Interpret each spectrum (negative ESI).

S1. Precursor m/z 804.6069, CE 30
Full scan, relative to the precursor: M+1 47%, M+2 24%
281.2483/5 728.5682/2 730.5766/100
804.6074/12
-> Tentatively the lipid PC O-34:1 (C42H84NO7P, [M+CH3COO]-). Retention time: 2.4 min.
Assigned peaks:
281.2483 C18H33O2-
730.5766 C41H81NO7P- loss of C3H6O2
804.6074 precursor

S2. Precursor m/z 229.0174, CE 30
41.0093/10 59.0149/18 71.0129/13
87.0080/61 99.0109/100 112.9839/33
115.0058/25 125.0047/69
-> Ion formula probably C9H9O5S-. The spectrum may be mixed. Retention time: 2.1 min.

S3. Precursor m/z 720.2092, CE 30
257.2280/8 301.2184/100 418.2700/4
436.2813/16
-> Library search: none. Candidate ion formulas, none certain: C26H43NO20P- (score 0.36, explains 93%). The spectrum may be mixed. Retention time: 2.3 min.

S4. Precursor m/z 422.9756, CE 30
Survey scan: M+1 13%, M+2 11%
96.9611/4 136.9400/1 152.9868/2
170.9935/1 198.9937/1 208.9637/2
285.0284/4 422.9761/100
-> Reads as inorganic or metal-containing ion. A better scan would help confirm this. Retention time: 2.4 min.

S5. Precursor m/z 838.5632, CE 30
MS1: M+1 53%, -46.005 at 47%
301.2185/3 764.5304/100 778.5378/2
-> Ion formula probably C46H81NO10P-. A better scan would help confirm this. Retention time: 2.3 min.

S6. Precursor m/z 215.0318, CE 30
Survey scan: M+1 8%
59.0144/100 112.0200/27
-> Ion formula probably C10H8NaO4-. Another ion of the same compound would help confirm this. Retention time: 2.4 min.
Assigned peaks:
59.0144 C2H3O2- loss of C8H5NaO2

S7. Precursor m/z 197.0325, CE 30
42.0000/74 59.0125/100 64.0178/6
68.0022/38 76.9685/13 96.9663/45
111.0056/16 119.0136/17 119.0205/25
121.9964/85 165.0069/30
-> Ion formula probably C6H5N4O4-. A better scan would help confirm this. Some main peaks are unassigned, so the spectrum may be mixed. Retention time: 2.3 min.

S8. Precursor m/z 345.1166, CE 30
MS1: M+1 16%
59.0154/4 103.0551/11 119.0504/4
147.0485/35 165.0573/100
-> Ion formula probably C15H21O9-. A better scan would help confirm this. Retention time: 2.3 min.

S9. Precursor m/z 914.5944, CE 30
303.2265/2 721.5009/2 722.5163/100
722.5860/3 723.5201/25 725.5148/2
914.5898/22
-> Ion formula probably C50H86NNaO10P-. Another ion of the same compound would help confirm this. Retention time: 2.3 min.

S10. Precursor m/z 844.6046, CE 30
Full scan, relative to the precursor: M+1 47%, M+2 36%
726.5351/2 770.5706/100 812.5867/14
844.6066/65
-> Probably PC 36:2, C44H84NO8P, as [M+CH3COO]-. Retention time: 2.3 min.
Assigned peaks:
770.5706 C43H81NO8P- loss of C3H6O2
812.5867 C45H83NO9P- loss of CH4O
844.6066 precursor

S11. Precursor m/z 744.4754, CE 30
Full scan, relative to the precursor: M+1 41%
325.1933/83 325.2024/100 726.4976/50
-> Ion C39H71NO10P-, likely [M-H]- of C39H72NO10P; structure open. Class: Glycerophospholipids. A better scan would help confirm this. Retention time: 2.1 min.
Ranked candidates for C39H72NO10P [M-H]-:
33% CCCCCCCCCCCCCCC=COCC(COP(=O)(O)OCCN)OC(=O)CC=CCC1C(O)CC(O)C1C=CC(O)CCCCC
30% CCCCCCCCCCCCCCC=COC(COC(=O)CC=CCC1C(O)CC(O)C1C=CC(O)CCCCC)COP(=O)(O)OCCN
37% not listed
Assigned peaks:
325.1933 C18H30O3P-
325.2024 C18H29O5-

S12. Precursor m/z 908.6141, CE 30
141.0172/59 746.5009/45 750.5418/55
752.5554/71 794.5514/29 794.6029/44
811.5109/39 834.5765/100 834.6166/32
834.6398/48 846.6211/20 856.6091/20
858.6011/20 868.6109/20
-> Ion formula probably C48H92ClNO10P-. Another ion of the same compound would help confirm this. Retention time: 2.2 min.
Assigned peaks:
834.5765 C45H86ClNO8P- loss of C3H6O2
834.6166 C46H90ClNO7P- loss of C2H2O3
858.6011 C44H90ClNO10P- loss of C4H2

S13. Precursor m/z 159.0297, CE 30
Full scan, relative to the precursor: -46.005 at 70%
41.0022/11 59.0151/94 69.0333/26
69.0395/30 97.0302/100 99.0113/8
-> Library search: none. Formula: undetermined. Small ions: 97.0302 C5H5O2-, 41.0022 C2HO-. Retention time: 2.3 min.

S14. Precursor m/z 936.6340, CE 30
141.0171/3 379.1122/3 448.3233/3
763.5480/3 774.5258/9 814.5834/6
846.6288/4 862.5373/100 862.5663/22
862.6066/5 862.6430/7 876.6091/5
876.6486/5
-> Ion formula probably C52H91NO11P-. Another ion of the same compound would help confirm this. The spectrum may be mixed. Retention time: 2.1 min.
Assigned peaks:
774.5258 C41H77NO10P- loss of C11H14O
862.5373 C48H79O11P-•
862.5663 C48H81NO10P- loss of C4H10O
876.6091 C50H87NO9P- loss of C2H4O2

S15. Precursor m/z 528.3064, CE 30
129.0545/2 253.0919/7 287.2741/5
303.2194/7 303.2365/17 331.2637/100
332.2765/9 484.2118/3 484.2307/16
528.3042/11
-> Tentatively the lipid LPE 22:4 (C27H48NO7P, [M-H]-). Retention time: 2.2 min.
Assigned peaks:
287.2741 C21H35-
331.2637 C22H35O2- loss of C5H12NO5P
528.3042 precursor

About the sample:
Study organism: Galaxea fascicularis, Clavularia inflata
MS platform: ABI Sciex 6600 TripleTOF
Sample: material: whole coral holobiont; method: HILIC, negative mode; treatment: heat stress (33 °C); time: 72 h
Data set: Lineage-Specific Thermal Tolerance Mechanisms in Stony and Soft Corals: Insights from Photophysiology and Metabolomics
